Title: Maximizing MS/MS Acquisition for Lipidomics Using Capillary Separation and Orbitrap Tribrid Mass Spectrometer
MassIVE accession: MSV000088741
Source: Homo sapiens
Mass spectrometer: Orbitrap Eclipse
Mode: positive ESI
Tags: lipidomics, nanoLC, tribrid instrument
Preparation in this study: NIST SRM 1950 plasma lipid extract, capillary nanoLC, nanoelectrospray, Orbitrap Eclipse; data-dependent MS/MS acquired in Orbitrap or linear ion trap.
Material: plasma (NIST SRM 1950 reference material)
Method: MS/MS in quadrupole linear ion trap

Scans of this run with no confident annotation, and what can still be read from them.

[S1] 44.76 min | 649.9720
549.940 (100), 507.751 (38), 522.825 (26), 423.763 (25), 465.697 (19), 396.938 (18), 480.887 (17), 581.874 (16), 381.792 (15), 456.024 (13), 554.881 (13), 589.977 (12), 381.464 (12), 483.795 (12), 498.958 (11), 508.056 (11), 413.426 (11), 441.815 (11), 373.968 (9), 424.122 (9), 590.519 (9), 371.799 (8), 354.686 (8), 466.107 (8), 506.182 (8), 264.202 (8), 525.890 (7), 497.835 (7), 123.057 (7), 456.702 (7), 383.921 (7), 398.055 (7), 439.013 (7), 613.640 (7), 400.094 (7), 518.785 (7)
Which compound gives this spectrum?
Likely inorganic or metal-containing ion. Confidence 0.65.

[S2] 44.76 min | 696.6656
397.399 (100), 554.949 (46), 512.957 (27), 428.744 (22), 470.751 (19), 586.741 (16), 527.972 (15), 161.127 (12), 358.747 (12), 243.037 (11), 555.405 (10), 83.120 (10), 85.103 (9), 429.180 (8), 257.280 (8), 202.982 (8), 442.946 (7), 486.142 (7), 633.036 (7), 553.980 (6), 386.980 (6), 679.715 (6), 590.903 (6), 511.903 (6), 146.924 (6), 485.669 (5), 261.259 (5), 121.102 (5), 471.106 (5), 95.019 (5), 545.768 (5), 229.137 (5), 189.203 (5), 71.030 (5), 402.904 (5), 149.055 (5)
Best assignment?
Best ion formula, uncertain: C47H86NO2+. Much of the strong signal is not assigned to this ion.

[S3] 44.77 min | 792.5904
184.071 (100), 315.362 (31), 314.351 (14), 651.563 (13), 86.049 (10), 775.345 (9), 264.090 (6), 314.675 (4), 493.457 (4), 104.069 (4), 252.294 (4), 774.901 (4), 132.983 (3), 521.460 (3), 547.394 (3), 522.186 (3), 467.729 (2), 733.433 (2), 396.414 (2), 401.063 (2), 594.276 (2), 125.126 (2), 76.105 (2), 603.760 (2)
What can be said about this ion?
Best ion formula, uncertain: C46H83NO7P+.

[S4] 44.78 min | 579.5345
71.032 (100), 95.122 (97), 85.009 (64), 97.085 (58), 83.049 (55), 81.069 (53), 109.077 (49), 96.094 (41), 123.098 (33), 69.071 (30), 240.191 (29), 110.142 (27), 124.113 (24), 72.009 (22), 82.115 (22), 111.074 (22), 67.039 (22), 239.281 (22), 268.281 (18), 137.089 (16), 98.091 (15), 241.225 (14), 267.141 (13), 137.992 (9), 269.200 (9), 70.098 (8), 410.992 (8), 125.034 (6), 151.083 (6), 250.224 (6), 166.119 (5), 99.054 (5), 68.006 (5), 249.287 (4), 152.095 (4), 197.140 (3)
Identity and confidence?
No confident formula. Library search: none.

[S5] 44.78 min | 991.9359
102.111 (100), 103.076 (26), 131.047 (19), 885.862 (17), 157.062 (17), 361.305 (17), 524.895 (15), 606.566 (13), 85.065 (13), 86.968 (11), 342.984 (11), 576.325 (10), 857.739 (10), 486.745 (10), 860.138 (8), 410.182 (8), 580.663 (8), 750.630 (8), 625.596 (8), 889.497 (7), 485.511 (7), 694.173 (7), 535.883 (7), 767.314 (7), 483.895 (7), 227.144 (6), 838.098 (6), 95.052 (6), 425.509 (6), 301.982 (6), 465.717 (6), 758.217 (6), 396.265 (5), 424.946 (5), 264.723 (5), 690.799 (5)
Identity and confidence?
Best ion formula, uncertain: C62H123N2O6+. This ion alone may not settle the call. Much of the strong signal is not assigned to this ion.

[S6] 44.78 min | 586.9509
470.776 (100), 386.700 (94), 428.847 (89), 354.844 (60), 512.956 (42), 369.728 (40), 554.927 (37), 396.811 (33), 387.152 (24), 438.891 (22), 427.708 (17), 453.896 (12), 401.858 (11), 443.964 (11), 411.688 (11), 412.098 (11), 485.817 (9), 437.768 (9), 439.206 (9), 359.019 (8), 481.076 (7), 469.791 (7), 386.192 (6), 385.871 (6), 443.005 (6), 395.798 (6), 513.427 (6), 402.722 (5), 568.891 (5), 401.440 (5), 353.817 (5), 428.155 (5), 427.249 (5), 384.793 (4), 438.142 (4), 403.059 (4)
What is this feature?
Likely inorganic or metal-containing ion. Confidence 0.65.

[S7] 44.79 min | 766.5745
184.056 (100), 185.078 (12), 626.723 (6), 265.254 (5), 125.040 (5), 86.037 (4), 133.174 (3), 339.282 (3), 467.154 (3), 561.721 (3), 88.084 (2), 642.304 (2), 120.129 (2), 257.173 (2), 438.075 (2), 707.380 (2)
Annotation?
Best ion formula, uncertain: C44H81NO7P+.

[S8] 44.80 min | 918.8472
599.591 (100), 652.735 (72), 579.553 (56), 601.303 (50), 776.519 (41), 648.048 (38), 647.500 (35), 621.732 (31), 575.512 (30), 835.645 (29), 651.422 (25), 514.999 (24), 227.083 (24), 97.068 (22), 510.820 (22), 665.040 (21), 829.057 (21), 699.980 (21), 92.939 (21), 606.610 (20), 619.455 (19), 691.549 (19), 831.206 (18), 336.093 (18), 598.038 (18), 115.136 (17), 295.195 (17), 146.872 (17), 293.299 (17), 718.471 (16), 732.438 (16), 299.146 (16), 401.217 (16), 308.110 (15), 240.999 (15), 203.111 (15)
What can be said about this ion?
Best ion formula, uncertain: C58H112NO6+. Much of the strong signal is not assigned to this ion.

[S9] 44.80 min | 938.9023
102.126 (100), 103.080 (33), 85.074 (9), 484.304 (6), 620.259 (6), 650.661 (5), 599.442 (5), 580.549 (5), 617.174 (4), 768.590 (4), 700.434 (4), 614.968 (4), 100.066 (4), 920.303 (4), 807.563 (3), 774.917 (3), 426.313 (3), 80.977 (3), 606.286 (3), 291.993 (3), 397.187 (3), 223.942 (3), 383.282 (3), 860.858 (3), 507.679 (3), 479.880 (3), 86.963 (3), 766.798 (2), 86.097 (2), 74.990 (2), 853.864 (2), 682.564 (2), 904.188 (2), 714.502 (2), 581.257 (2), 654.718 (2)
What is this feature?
Best ion formula, uncertain: C59H118NO6+. The selected precursor is its M+2 isotope peak.

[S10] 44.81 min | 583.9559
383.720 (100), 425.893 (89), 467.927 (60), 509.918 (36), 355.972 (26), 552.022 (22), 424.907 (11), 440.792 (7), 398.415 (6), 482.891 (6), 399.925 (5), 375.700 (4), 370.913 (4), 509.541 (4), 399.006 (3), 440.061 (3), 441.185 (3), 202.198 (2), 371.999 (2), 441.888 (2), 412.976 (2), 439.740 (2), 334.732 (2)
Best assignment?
Likely inorganic or metal-containing ion. Confidence 0.65.

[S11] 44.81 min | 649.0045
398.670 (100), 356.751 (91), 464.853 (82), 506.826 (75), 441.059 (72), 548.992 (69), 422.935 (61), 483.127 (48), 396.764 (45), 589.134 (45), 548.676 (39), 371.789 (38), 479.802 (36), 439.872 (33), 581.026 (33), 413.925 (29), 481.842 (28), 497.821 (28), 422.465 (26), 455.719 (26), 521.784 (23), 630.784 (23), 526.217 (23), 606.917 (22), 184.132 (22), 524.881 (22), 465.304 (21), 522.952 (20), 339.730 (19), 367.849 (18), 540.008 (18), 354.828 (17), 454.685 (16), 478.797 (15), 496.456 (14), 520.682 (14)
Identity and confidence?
Likely inorganic or metal-containing ion. Confidence 0.65.

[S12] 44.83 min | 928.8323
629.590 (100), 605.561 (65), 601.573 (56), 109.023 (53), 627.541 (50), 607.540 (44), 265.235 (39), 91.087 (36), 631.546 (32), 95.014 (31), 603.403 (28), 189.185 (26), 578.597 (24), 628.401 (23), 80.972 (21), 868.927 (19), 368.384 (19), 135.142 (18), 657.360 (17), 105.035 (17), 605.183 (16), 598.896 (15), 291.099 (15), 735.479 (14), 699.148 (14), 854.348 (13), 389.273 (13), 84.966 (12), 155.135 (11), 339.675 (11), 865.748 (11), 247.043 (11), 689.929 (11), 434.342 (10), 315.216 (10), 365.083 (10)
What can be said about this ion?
The ion is C59H110NO6+. Much of the strong signal is not assigned to this ion.

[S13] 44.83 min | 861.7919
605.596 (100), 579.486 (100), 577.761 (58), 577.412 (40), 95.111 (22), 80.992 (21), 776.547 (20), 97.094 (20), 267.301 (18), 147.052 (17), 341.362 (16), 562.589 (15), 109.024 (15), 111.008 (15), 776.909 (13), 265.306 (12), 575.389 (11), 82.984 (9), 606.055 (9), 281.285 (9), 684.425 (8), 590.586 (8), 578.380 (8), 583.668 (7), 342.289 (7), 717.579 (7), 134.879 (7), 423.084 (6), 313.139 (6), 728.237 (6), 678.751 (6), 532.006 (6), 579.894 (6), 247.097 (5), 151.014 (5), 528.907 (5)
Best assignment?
Best ion formula, uncertain: C55H105O6+. This ion alone may not settle the call. Much of the strong signal is not assigned to this ion.

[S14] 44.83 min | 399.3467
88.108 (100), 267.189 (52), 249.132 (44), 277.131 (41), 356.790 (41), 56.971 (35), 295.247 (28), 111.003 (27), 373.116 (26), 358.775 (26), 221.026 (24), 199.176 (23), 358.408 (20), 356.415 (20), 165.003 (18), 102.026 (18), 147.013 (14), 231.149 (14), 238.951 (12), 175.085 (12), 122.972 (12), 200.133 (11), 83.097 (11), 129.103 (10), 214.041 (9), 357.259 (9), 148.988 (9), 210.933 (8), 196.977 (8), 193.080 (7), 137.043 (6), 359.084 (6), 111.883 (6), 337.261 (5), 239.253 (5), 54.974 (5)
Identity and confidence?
Best ion formula, uncertain: C24H47O4+. Much of the strong signal is not assigned to this ion.

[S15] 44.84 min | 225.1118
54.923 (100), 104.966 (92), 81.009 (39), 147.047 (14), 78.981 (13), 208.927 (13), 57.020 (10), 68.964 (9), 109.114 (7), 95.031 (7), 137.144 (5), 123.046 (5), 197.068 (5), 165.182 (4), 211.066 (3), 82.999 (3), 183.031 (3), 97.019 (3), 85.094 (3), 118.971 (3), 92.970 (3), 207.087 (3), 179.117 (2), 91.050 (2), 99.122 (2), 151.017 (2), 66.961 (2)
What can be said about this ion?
The ion is C12H17O4+. A better scan would help confirm this.

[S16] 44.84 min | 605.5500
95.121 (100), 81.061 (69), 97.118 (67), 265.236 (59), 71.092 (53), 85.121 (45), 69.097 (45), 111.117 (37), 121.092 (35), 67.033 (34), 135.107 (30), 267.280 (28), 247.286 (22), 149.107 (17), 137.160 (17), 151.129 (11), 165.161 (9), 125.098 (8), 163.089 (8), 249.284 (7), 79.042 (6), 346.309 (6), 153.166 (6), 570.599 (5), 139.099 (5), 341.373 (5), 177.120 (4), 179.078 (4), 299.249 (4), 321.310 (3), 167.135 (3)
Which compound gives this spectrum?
The ion is C39H73O4+. A better scan would help confirm this.
